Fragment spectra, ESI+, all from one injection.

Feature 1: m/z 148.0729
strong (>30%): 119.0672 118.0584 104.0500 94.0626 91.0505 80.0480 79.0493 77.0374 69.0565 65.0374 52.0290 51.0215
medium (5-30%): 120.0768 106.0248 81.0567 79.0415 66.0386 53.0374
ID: Likely formula C7H11NO ([M+Na]+, ion C7H11NNaO+). Another ion of the same compound would help confirm this. Observed at 107 s.
Peak assignments: m/z 94.0626 C4H9NNa+ (loss of C3H2O); m/z 106.0248 C4H5NNaO+ (loss of C3H6); m/z 120.0768 C6H11NNa+ (loss of CO)

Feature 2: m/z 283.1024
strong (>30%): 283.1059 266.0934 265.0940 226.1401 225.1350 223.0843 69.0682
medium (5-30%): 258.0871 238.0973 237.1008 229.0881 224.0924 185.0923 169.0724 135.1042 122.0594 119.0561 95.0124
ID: Best ion formula, uncertain: C11H15N4O5+. Observed at 107 s.

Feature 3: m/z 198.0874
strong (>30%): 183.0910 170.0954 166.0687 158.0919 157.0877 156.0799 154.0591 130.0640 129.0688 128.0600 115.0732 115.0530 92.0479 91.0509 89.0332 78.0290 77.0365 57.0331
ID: By mass alone: 57.0331 C3H5O+. No formula scored well. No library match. Observed at 109 s.

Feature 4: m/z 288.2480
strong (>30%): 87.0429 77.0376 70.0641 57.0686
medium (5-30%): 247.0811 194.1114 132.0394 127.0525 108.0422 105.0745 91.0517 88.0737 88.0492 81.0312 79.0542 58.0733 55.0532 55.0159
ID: By mass alone: 87.0429 C4H7O2+, 79.0542 C6H7+, 70.0641 C4H8N+, 57.0686 C4H9+, 55.0532 C4H7+. No formula scored well. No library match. Observed at 111 s.

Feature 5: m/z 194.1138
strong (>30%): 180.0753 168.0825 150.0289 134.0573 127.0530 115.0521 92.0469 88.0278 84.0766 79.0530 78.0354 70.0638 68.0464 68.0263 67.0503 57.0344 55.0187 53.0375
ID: By mass alone: 70.0638 C4H8N+, 57.0344 C3H5O+. No formula scored well. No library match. Observed at 113 s.

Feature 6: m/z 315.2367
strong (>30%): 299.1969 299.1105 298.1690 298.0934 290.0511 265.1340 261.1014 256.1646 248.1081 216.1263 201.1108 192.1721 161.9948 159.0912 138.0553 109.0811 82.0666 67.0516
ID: Neutral losses: C3H9N to 256.1646. No formula scored well. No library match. Observed at 113 s.

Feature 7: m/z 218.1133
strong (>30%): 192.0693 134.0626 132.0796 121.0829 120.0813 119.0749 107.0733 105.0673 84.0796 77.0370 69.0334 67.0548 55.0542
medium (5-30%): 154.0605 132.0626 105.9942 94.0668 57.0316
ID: Best ion formula, uncertain: C11H17NNaO2+. Another ion of the same compound would help confirm this. Observed at 114 s.
Peak assignments: m/z 55.0542 C4H7+; m/z 67.0548 C5H7+; m/z 69.0334 C4H5O+; m/z 84.0796 C5H10N+; m/z 120.0813 C8H10N+ (loss of C3H7NaO2); m/z 132.0796 C9H10N+ (loss of C2H7NaO2)

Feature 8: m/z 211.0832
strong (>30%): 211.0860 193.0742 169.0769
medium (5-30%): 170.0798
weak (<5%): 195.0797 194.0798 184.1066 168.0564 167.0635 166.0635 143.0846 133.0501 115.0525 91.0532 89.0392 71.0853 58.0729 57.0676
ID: Likely 1-acetyl beta carboline, CC(=O)c1nccc2c1[nH]c1ccccc12 (C13H10N2O, [M+H]+). Observed at 117 s.
Possible structures for C13H10N2O [M+H]+ (probability): 1-acetyl beta carboline, CC(=O)c1nccc2c1[nH]c1ccccc12 (0.71); 1-(3H-benzo[e]benzimidazol-2-yl)ethanone, CC(=O)c1nc2c(ccc3ccccc32)[nH]1 (0.05); none of these (0.24)
Peak assignments: m/z 91.0532 C7H7+; m/z 115.0525 C9H7+ (loss of C4H4N2O); m/z 166.0635 C12H8N+ (loss of CH3NO); m/z 169.0769 C11H9N2+ (loss of C2H2O); m/z 193.0742 C13H9N2+ (loss of H2O); m/z 211.0860 precursor

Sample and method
Organism or sample type: Antarctic bacteria
Mass spectrometer: Agilent QTOF
Treatment: sodium nitroprusside (SNP)
Medium: M2
Study: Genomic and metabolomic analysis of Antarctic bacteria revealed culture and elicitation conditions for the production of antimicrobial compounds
